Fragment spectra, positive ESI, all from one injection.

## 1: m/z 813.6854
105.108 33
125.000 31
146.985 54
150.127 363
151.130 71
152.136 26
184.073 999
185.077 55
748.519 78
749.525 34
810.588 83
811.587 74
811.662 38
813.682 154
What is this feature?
Likely the lipid SM 42:2;O2 (C47H93N2O6P, [M+H]+). tR 13.5 min.

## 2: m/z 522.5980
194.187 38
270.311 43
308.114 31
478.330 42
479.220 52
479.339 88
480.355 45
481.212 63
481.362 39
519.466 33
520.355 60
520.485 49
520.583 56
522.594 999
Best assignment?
Ion formula probably C36H76N+. A better scan would help confirm this. tR 13.0 min.

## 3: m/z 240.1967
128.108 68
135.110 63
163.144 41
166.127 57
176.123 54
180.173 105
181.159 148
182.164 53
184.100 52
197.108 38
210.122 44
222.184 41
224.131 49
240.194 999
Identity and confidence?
Fragments: 181.159 C12H21O+, 180.173 C12H22N+, 128.108 C7H14NO+. Ion formula probably C14H26NO2+. tR 14.0 min.

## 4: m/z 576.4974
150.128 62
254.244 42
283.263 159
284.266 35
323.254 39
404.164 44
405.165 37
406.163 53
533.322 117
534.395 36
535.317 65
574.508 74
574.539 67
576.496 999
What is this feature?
Ion formula probably C34H67NNaO4+. This ion alone may not settle the call. tR 14.0 min.

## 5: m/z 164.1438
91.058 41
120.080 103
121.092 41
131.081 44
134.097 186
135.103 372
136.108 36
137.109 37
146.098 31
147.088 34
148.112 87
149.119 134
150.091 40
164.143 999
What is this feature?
Likely formula C11H17N ([M+H]+, ion C11H18N+). A better scan would help confirm this. tR 13.5 min.

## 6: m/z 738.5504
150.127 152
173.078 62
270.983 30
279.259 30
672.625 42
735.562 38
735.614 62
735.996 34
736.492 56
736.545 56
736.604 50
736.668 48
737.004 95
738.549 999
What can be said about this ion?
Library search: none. No confident formula. tR 13.9 min.

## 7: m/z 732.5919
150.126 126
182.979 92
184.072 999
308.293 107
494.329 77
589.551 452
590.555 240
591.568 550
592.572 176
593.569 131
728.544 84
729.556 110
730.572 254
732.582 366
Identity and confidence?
Fragment formulas: 308.293 C20H38NO+, 184.072 C5H15NO4P+, 150.126 C10H16N+. Ion formula probably C41H83NO7P+. Class: Glycerophospholipids. tR 13.2 min.

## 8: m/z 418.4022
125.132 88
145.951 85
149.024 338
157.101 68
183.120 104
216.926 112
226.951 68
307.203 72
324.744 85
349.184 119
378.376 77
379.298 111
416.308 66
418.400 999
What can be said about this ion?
Ion formula probably C26H53NNaO+. This ion alone may not settle the call. tR 13.5 min.

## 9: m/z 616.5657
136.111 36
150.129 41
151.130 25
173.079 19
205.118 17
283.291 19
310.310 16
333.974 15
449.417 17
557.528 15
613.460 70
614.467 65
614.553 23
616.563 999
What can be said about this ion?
Ion formula probably C38H75NNaO3+. This ion alone may not settle the call. tR 13.9 min.

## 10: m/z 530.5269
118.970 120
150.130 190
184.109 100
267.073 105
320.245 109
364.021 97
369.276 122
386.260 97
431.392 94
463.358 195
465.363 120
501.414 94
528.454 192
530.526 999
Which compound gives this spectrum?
Ion formula probably C34H69NNaO+. This ion alone may not settle the call. tR 13.9 min.

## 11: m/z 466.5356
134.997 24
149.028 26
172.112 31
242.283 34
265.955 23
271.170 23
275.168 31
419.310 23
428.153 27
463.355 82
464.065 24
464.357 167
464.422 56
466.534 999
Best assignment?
Ion formula probably C32H68N+. A better scan would help confirm this. tR 13.8 min.

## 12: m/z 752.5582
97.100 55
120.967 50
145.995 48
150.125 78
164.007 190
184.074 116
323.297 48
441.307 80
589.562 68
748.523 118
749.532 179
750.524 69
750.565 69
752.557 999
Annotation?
A weak lead: PE O-36:2, C41H80NO7P, [M+Na]+. This ion alone may not settle the call. tR 13.3 min.

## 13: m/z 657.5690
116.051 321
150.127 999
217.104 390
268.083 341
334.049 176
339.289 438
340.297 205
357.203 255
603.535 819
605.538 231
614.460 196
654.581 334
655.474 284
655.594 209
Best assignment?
Ion formula probably C39H77O7+. A better scan would help confirm this. Some main peaks are unassigned, so the spectrum may be mixed. tR 13.8 min.

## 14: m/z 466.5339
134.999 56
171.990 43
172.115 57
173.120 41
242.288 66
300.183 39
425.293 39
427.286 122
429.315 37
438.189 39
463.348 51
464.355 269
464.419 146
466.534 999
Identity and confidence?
Ion formula probably C32H68N+. A better scan would help confirm this. tR 13.4 min.

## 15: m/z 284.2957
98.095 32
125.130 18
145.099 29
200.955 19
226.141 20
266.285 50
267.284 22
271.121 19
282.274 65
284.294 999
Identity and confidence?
Main product ions: 266.285 C18H36N+, 98.095 C6H12N+. Likely formula C18H37NO ([M+H]+, ion C18H38NO+). tR 13.3 min.

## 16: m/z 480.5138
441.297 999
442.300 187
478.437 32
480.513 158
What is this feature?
Ion formula probably C32H66NO+. Some main peaks are unassigned, so the spectrum may be mixed. tR 13.7 min.

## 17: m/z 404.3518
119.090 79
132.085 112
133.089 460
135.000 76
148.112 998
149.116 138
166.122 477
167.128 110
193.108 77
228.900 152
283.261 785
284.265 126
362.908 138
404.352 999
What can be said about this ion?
Ion formula probably C26H46NO2+. tR 14.0 min.

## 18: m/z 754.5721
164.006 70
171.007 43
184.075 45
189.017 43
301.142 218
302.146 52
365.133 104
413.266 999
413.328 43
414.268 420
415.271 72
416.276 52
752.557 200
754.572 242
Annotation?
A weak lead: PE O-36:1, C41H82NO7P, [M+Na]+. This ion alone may not settle the call. tR 13.3 min.

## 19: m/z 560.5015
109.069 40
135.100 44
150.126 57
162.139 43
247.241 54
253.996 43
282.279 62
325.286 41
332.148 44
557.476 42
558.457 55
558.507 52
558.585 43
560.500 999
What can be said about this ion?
Ion formula probably C34H67NNaO3+. This ion alone may not settle the call. tR 13.7 min.

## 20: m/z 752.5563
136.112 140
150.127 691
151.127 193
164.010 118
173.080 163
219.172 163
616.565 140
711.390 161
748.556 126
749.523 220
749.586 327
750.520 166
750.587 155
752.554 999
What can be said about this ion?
A weak lead: PE O-36:2, C41H80NO7P, [M+Na]+. This ion alone may not settle the call. tR 13.9 min.

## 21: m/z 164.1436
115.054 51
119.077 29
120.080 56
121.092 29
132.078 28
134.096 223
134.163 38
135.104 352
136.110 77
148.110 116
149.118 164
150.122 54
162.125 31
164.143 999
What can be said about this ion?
Likely formula C11H17N ([M+H]+, ion C11H18N+). A better scan would help confirm this. tR 14.0 min.

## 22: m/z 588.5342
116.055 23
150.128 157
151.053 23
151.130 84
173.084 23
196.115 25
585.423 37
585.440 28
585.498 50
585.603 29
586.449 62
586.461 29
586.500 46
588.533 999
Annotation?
Ion formula probably C36H71NNaO3+. This ion alone may not settle the call. tR 13.9 min.

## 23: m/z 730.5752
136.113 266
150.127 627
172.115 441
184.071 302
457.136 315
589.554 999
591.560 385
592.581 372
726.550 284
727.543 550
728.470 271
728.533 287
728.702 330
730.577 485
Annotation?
Ion formula probably C41H81NO7P+. A better scan would help confirm this. tR 13.9 min.

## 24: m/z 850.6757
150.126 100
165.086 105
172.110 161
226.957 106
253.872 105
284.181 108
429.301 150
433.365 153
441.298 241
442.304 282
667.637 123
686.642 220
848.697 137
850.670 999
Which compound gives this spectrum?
A weak lead: HexCer 42:1;O3, C48H93NO9, [M+Na]+. This ion alone may not settle the call. tR 13.6 min.

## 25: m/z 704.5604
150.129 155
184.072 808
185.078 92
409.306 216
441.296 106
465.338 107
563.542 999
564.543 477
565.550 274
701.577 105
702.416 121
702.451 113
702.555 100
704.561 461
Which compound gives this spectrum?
Ion formula probably C39H79NO7P+. Class: Glycerophospholipids. tR 13.7 min.

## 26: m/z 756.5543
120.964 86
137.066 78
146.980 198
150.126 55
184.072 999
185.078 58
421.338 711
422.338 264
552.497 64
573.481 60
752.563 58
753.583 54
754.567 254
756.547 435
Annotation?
Fragments: 552.497 C34H66NO4+, 422.338 C22H49NO4P+, 185.078 C9H13O4+, 184.072 C5H15NO4P+, 150.126 C10H16N+. Likely formula C42H78NO8P ([M+H]+, ion C42H79NO8P+). tR 13.1 min.

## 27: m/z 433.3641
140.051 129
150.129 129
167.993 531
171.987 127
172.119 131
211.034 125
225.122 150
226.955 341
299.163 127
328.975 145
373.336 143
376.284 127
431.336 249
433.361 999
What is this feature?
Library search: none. No confident formula. Fragments with one fitting formula: 150.129 C10H16N+. tR 14.0 min.

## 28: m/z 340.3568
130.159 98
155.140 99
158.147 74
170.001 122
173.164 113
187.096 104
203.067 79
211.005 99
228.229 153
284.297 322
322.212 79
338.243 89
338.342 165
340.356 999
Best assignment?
Ion formula probably C22H46NO+. A better scan would help confirm this. tR 13.6 min.

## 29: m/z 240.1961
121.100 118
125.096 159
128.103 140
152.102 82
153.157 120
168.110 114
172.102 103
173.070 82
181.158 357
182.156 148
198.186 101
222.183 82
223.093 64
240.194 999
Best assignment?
Fragment formulas: 181.158 C12H21O+, 125.096 C8H13O+, 121.100 C9H13+. Ion formula probably C14H26NO2+. tR 13.5 min.

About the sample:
Source given for the study: mixed oral bacterial isolates
Acquired on: maXis
Material: biofilm extract
Project: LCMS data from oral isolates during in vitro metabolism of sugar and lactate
Tags: oral bacteria
Accession: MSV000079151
